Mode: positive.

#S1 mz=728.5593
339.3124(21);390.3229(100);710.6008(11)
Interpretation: Tentative composition C41H79NO7P+. RT 57.9 min.

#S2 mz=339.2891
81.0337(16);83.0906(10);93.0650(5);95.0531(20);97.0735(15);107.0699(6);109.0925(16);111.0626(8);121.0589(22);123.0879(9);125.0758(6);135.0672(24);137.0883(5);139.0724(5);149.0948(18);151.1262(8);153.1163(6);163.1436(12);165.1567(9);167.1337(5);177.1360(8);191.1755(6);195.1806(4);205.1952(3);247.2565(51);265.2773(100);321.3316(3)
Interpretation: Ion formula C21H39O3+; adduct and structure open. This scan alone may not settle the call. Some main peaks are unassigned, so the spectrum may be mixed. RT 57.9 min.

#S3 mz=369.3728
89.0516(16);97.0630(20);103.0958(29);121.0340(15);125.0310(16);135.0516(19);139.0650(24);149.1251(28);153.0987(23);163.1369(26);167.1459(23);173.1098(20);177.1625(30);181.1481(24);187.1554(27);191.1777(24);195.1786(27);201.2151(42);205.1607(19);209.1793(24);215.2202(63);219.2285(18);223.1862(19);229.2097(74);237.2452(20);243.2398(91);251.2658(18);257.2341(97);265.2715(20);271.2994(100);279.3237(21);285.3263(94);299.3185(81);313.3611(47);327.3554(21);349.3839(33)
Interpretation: Tentative composition C24H49O2+. Some main peaks are unassigned, so the spectrum may be mixed. RT 58.0 min.

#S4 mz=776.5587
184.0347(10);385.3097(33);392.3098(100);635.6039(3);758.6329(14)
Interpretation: Ion formula C45H79NO7P+; adduct and structure open. Class: Glycerophospholipids. This scan alone may not settle the call. (p = 0.97). RT 58.1 min.
Annotated peaks: 385.3097: C26H41O2+

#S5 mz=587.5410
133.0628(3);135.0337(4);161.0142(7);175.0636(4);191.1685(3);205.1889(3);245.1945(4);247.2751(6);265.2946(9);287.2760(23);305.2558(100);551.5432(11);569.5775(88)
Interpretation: Tentative composition C39H71O3+. This scan alone may not settle the call. Some main peaks are unassigned, so the spectrum may be mixed. RT 58.1 min.

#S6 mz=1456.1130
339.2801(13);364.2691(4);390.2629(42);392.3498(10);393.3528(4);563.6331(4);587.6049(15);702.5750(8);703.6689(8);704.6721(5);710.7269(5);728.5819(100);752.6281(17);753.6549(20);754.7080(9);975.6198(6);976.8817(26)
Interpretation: Tentative composition C82H157N2O14P2+. Another ion of the same compound would help confirm this. Some main peaks are unassigned, so the spectrum may be mixed. RT 58.1 min.

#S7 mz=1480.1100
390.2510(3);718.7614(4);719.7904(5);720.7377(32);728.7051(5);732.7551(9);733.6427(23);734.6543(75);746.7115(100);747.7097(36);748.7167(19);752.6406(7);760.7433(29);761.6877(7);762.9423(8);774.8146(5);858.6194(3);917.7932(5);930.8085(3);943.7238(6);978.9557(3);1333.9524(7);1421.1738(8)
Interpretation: Ion formula C84H157N2O14P2+; adduct and structure open. Another ion of the same compound would help confirm this. Some main peaks are unassigned, so the spectrum may be mixed. RT 58.1 min.

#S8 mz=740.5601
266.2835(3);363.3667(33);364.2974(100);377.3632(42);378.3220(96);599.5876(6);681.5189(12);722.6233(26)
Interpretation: Tentative composition C42H79NO7P+. RT 58.1 min.

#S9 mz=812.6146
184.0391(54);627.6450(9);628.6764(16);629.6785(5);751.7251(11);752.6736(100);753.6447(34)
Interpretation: Tentative composition C46H87NO8P+. Some main peaks are unassigned, so the spectrum may be mixed. RT 58.4 min.

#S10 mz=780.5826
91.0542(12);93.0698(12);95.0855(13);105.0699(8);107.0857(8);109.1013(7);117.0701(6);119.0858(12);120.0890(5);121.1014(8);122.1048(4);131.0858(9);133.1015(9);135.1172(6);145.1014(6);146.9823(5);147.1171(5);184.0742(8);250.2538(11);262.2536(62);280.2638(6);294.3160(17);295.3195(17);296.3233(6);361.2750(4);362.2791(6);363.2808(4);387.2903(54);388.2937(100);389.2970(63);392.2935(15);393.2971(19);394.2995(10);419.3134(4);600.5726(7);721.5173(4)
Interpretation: Tentative composition C45H81NO7P+. The selected precursor is its M+2 isotope peak. (p = 0.59). RT 58.4 min.

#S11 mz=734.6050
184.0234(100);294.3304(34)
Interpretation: Tentative composition C41H85NO7P+. This scan alone may not settle the call. RT 58.4 min.

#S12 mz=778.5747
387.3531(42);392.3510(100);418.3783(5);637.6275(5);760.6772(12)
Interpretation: Tentative composition C45H81NO7P+. This scan alone may not settle the call. RT 58.6 min.

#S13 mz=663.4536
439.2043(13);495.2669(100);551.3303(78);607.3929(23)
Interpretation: Likely Tris(2,4-di-tert-butylphenyl)phosphate, CC(C)(C)c1ccc(OP(=O)(Oc2ccc(C(C)(C)C)cc2C(C)(C)C)Oc2ccc(C(C)(C)C)cc2C(C)(C)C)c(C(C)(C)C)c1 or a close isomer (C42H63O4P, [M+H]+). Class: Organic phosphoric acids and derivatives. (p = 0.75). RT 58.6 min.
Annotated peaks: 439.2043: C26H32O4P+; 495.2669: C30H40O4P+; 551.3303: C34H48O4P+; 607.3929: C38H56O4P+ loss of C4H8
Ranked candidates for C42H63O4P [M+H]+: Tris(2,4-di-tert-butylphenyl)phosphate, CC(C)(C)c1ccc(OP(=O)(Oc2ccc(C(C)(C)C)cc2C(C)(C)C)Oc2ccc(C(C)(C)C)cc2C(C)(C)C)c(C(C)(C)C)c1 0.40; tris(3,5-ditert-butylphenyl) phosphate, CC(C)(C)c1cc(OP(=O)(Oc2cc(C(C)(C)C)cc(C(C)(C)C)c2)Oc2cc(C(C)(C)C)cc(C(C)(C)C)c2)cc(C(C)(C)C)c1 0.04; none of these 0.56

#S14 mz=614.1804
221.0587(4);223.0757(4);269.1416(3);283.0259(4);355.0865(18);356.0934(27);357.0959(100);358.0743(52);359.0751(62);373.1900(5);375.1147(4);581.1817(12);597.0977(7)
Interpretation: Formula candidates: C29H32N3O10S+ (96% of fragment height). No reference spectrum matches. RT 58.6 min.

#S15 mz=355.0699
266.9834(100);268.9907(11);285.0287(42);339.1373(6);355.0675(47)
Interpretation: Reads as siloxane background ion. This scan alone may not settle the call. (p = 0.93). RT 58.6 min.

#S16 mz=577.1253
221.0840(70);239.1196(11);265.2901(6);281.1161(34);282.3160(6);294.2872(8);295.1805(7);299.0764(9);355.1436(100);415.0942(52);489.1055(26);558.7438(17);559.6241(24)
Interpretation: Reads as siloxane background ion. This scan alone may not settle the call. (p = 0.93). RT 58.7 min.

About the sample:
Species: Homo sapiens
Instrument: LTQ Orbitrap Velos
Study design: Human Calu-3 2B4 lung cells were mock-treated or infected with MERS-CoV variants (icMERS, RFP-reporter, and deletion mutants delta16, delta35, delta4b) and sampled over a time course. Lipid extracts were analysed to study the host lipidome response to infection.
Sample metadata: treatment: mock infection; material: Calu-3 2B4 cells; time: 12 hours; method: lipidomics, positive mode
Project: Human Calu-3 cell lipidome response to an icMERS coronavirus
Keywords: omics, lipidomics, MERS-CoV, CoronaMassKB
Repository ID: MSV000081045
